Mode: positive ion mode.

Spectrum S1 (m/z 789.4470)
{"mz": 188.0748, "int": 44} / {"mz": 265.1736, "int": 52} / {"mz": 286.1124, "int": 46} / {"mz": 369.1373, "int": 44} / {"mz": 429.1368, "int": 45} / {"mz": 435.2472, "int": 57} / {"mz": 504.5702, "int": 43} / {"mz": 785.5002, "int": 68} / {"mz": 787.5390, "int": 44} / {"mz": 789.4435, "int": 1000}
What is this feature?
Best ion formula, uncertain: C34H70NaO18+. This ion alone may not settle the call. Retention 3.4 min.

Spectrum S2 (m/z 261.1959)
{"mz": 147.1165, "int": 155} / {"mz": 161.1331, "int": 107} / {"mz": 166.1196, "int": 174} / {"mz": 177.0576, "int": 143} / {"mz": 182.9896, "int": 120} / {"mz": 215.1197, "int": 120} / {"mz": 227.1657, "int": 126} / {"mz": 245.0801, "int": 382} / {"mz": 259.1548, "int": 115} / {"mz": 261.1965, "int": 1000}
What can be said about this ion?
Small ions: 161.1331 C12H17+, 147.1165 C11H15+. Retention 4.0 min.

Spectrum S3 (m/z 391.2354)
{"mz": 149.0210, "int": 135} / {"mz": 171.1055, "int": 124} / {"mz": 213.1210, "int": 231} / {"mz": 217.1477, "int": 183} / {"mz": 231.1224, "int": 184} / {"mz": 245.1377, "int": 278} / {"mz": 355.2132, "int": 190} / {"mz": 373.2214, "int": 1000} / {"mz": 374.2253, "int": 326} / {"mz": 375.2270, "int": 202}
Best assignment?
Best ion formula, uncertain: C19H35O8+. Retention 4.1 min.
Annotated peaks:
- 373.2214 C19H33O7+ loss of H2O
- 355.2132 C19H31O6+ loss of 2 H2O
- 245.1377 C12H21O5+
- 231.1224 C11H19O5+

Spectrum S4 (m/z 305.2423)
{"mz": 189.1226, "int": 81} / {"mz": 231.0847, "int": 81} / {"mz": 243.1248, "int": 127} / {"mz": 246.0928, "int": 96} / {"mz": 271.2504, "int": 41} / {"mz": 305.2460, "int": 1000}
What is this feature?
Best ion formula, uncertain: C18H34NaO2+. This ion alone may not settle the call. Retention 7.7 min.

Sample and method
Sample origin: Homo sapiens
Mass spectrometer: maXis
Preparation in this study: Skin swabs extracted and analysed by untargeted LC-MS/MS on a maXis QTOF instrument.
Clinical group: healthy
Material: skin swab
Title: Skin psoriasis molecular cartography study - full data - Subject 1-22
Keywords: Skin, Psoriasis
Accession: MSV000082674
